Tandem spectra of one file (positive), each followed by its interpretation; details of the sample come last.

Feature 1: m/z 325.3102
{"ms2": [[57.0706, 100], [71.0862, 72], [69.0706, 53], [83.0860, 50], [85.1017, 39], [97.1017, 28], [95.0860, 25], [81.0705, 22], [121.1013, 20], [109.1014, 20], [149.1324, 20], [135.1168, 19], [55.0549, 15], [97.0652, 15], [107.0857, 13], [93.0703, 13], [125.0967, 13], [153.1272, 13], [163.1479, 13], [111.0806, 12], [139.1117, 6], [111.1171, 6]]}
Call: Low-mass fragments fit 153.1272 C10H17O+, 139.1117 C9H15O+, 125.0967 C8H13O+, 111.1171 C8H15+, 111.0806 C7H11O+, 109.1014 C8H13+, 107.0857 C8H11+, 97.1017 C7H13+, 97.0652 C6H9O+, 95.0860 C7H11+, 93.0703 C7H9+, 85.1017 C6H13+, 83.0860 C6H11+, 81.0705 C6H9+, 71.0862 C5H11+, 55.0549 C4H7+. Retention time: 8.3 min.

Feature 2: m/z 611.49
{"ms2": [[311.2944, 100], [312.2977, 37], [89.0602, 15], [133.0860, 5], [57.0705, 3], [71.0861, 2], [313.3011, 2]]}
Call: Ion formula probably C32H68NO9+. The selected precursor is its M+1 isotope peak. Estimated probability 0.57. Retention time: 8.3 min.

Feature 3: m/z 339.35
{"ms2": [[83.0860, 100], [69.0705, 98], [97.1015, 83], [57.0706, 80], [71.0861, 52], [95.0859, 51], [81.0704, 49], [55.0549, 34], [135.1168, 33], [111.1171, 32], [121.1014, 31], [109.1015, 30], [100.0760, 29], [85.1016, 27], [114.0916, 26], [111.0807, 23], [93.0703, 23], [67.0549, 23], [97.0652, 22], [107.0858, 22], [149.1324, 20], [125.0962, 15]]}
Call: Low-mass fragments fit 135.1168 C10H15+, 125.0962 C8H13O+, 114.0916 C6H12NO+, 111.1171 C8H15+, 111.0807 C7H11O+, 109.1015 C8H13+, 107.0858 C8H11+, 100.0760 C5H10NO+, 97.1015 C7H13+, 97.0652 C6H9O+, 95.0859 C7H11+, 93.0703 C7H9+, 85.1016 C6H13+, 83.0860 C6H11+, 81.0704 C6H9+, 71.0861 C5H11+, 69.0705 C5H9+, 67.0549 C5H7+. Retention time: 8.4 min.

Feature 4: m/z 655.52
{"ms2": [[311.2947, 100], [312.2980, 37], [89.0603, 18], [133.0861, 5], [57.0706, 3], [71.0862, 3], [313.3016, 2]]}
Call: Tentatively CCCCCCCCCCCCCCCCCC(=O)OCCOCCOCCOCCOCCOCCOCCOCCO or a related isomer (C34H68O10, [M+NH4]+). The selected precursor is its M+1 isotope peak. Estimated probability 0.58. Retention time: 8.3 min.

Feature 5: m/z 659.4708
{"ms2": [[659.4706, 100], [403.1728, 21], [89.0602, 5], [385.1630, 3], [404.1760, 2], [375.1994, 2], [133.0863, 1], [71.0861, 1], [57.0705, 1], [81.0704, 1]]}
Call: Low-mass fragments fit 133.0863 C6H13O3+, 89.0602 C4H9O2+. Commonly read as 89.0602 (polyethylene glycol unit), though other structures fit. Retention time: 8.4 min.

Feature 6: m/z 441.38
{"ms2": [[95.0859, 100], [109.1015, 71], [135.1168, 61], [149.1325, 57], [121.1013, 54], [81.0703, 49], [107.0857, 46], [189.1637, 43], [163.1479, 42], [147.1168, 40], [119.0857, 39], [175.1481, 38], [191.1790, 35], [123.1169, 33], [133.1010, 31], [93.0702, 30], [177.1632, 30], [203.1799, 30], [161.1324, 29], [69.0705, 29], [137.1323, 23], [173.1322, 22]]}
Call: Low-mass fragments fit 173.1322 C13H17+, 163.1479 C12H19+, 161.1324 C12H17+, 149.1325 C11H17+, 147.1168 C11H15+, 137.1323 C10H17+, 135.1168 C10H15+, 133.1010 C10H13+, 123.1169 C9H15+, 119.0857 C9H11+, 109.1015 C8H13+, 107.0857 C8H11+, 95.0859 C7H11+, 93.0702 C7H9+, 81.0703 C6H9+, 69.0705 C5H9+. Retention time: 8.4 min.

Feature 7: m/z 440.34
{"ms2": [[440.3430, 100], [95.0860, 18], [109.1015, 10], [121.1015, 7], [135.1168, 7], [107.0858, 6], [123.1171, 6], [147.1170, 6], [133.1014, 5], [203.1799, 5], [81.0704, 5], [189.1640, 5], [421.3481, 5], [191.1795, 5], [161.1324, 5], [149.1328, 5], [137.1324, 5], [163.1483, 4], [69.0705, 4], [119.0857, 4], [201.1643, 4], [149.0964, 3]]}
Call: Low-mass fragments fit 163.1483 C12H19+, 161.1324 C12H17+, 149.1328 C11H17+, 149.0964 C10H13O+, 147.1170 C11H15+, 137.1324 C10H17+, 135.1168 C10H15+, 133.1014 C10H13+, 123.1171 C9H15+, 119.0857 C9H11+, 109.1015 C8H13+, 107.0858 C8H11+, 95.0860 C7H11+, 81.0704 C6H9+, 69.0705 C5H9+. Retention time: 8.3 min.

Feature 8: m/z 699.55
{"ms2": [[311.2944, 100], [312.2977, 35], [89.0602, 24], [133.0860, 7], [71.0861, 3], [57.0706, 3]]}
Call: Low-mass fragments fit 133.0860 C6H13O3+, 89.0602 C4H9O2+. Commonly read as 89.0602 (polyethylene glycol unit), though other structures fit. Retention time: 8.3 min.

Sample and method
Species: Euphorbiaceae
Instrument: Q-Exactive Plus
Preparation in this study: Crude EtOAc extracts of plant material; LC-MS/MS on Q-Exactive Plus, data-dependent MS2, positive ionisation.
Setting: New Caledonia
Method: Q-Exactive Plus, ddMS2, positive mode
Extract: ethyl acetate
Material: plant crude extract
Dataset: New Caledonian Euphorbiaceae part2
